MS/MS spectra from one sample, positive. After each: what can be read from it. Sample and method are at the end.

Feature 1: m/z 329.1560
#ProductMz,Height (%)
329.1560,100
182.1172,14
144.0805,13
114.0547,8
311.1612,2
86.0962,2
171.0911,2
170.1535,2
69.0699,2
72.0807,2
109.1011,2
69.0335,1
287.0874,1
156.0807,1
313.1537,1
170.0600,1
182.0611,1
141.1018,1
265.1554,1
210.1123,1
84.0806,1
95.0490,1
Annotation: Small ions: 171.0911 C11H11N2+, 170.1535 C10H20NO+, 114.0547 C5H8NO2+, 86.0962 C5H12N+, 69.0699 C5H9+. Commonly read as 86.0962 (leucine or isoleucine immonium), though other structures fit. Ranked ion formulas (unconfirmed): C12H21N6O5+, score 0.29. RT 3.6 min.

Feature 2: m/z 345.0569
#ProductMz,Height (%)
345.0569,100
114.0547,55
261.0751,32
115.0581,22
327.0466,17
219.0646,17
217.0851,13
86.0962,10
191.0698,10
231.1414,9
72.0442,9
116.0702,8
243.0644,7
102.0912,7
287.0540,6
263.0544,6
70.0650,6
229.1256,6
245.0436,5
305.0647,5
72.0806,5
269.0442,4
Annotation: Losses from the precursor: H2O to 327.0466. Small ions: 116.0702 C5H10NO2+, 114.0547 C5H8NO2+, 102.0912 C5H12NO+, 86.0962 C5H12N+, 72.0442 C3H6NO+. Commonly read as 86.0962 (leucine or isoleucine immonium), though other structures fit. RT 3.6 min.

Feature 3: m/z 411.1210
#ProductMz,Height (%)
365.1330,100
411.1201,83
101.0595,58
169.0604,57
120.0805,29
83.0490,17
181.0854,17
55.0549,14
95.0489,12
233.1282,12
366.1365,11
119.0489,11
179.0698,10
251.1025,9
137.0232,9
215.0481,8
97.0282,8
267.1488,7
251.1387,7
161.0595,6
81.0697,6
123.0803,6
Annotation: Small ions: 169.0604 C7H9N2O3+, 120.0805 C8H10N+, 101.0595 C5H9O2+, 95.0489 C6H7O+, 83.0490 C5H7O+. Commonly read as 120.0805 (phenylalanine immonium), though other structures fit. Ranked ion formulas (unconfirmed): C18H23N2O7S+, score 0.66. If right, neutral C18H22N2O7S, [M+H]+. RT 3.6 min.

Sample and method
Organism or sample type: Alternaria
Mass spectrometer: Q Exactive
Study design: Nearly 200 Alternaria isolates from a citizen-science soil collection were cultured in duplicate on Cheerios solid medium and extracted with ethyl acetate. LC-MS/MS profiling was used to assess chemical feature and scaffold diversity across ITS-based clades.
Time: 3 weeks
Method: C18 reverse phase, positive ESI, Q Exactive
Extract: ethyl acetate
Material: fungal culture extract
Dataset: Chemical and Genetic Fungal Diversity
